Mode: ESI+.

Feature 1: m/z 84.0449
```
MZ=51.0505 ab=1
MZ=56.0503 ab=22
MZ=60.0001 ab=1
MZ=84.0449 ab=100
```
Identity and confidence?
C4H6NO+; most likely C4H5NO as [M+H]+. No structure assigned. This scan alone may not settle the call. (p = 0.73). Retention 490 s.
Assigned peaks: 84.0449: C4H6NO+ precursor; 56.0503: C3H6N+ loss of CO

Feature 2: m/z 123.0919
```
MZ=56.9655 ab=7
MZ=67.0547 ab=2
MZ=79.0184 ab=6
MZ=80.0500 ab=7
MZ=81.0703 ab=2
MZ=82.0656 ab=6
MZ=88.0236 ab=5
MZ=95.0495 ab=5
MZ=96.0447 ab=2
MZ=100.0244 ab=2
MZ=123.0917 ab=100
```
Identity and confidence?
Composition C7H11N2+; not identified further. This scan alone may not settle the call. Retention 490 s.

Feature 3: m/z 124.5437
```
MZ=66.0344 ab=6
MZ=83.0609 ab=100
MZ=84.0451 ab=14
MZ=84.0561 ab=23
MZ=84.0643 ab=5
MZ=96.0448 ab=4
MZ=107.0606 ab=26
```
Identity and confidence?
No confident match or formula. Retention 491 s.

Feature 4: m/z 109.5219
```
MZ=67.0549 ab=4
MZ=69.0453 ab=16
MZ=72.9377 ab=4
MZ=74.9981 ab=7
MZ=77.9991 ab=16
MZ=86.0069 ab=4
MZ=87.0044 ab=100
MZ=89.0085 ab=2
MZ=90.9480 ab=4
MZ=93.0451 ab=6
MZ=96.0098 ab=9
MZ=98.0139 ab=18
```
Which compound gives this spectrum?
Unknown. Retention 492 s.

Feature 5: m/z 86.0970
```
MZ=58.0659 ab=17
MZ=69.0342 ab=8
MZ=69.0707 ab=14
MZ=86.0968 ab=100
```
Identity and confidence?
C5H12N+; most likely C5H11N as [M+H]+. No structure assigned. (p = 0.90). Retention 493 s.
Assigned peaks: 86.0968: C5H12N+ precursor; 69.0707: C5H9+ loss of NH3; 58.0659: C3H8N+ loss of C2H4
Ranked candidates for C5H11N [M+H]+: Piperidine, C1CCNCC1 (0.41); 3-methylbutan-1-imine, CC(C)CC=N (0.10); 2-methylbutan-1-imine, CCC(C)C=N (0.04); not listed (0.45)

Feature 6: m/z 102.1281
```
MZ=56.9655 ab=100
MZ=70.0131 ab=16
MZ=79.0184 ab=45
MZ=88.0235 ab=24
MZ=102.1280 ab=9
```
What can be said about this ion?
Best ion formula, uncertain: C6H16N+. The call may need more than this one scan. Some main peaks are unassigned, so the spectrum may be mixed. Retention 493 s.

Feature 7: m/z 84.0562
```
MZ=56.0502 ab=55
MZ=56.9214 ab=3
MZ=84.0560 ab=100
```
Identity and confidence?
Best ion formula, uncertain: C3H6N3+. This scan alone may not settle the call. Retention 494 s.

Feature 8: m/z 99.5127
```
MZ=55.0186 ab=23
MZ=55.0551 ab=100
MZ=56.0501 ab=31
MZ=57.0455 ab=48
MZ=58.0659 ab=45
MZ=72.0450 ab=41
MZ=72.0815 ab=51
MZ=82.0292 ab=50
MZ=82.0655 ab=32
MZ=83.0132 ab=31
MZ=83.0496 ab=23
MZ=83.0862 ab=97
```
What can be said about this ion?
Unknown. Retention 494 s.

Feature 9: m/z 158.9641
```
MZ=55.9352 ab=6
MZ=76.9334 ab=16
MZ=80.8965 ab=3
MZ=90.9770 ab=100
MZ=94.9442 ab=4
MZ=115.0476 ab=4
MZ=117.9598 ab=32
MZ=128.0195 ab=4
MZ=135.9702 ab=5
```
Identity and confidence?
Reads as inorganic or metal-containing ion. (p = 0.80). Retention 495 s.

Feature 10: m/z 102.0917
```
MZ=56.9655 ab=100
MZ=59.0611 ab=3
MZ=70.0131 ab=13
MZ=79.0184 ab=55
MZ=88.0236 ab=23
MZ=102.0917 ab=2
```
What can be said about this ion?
Best ion formula, uncertain: C5H12NO+. This ion alone may not settle the call. Some main peaks are unassigned, so the spectrum may be mixed. Retention 497 s.

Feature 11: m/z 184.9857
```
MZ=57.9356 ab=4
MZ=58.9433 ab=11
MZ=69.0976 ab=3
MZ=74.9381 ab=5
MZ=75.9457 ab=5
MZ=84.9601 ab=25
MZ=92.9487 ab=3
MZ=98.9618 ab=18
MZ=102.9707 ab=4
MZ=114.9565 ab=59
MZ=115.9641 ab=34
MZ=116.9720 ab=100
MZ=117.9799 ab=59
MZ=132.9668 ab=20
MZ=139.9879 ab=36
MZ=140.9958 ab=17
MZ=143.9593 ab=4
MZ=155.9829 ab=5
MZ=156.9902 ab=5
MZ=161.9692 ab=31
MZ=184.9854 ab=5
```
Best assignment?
Reads as inorganic or metal-containing ion. (p = 0.80). Retention 497 s.

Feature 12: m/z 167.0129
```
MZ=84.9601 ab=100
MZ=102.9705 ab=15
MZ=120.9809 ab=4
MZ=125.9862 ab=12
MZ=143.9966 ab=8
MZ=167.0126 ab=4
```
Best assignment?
Probably not a sample metabolite as such: calcium adduct ion, CaC5H7N2O2+. (p = 0.89). Retention 499 s.

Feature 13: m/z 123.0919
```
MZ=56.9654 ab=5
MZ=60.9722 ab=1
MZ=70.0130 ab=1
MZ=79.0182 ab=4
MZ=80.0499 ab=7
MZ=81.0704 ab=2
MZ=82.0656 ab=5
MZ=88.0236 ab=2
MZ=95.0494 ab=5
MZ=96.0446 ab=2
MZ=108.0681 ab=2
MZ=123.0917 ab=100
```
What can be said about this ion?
Composition C7H11N2+; not identified further. This scan alone may not settle the call. Retention 502 s.

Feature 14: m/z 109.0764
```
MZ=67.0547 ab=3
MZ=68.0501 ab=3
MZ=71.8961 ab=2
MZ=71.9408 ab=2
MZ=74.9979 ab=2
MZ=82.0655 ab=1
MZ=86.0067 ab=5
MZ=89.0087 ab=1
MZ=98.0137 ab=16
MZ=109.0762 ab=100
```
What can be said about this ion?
C6H9N2+; most likely C6H8N2 as [M+H]+. No structure assigned. Retention 502 s.

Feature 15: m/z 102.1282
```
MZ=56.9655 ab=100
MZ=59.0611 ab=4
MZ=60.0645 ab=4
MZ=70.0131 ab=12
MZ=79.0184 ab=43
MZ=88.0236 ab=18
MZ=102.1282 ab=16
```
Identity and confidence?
Best ion formula, uncertain: C6H16N+. The call may need more than this one scan. Some main peaks are unassigned, so the spectrum may be mixed. Retention 504 s.

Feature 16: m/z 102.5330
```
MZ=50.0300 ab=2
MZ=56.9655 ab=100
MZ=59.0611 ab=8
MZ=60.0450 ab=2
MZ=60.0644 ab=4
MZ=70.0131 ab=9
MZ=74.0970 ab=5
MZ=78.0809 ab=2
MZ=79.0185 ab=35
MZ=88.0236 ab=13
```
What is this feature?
Unassigned. Retention 505 s.

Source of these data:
Mass spectrometer: Q Exactive Plus
State: OK
Material: backyard soil
Extract: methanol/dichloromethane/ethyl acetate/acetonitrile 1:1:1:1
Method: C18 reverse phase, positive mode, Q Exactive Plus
Setting: city: Norman
Project: Universtiy of Oklahoma USA soils 2019
Repository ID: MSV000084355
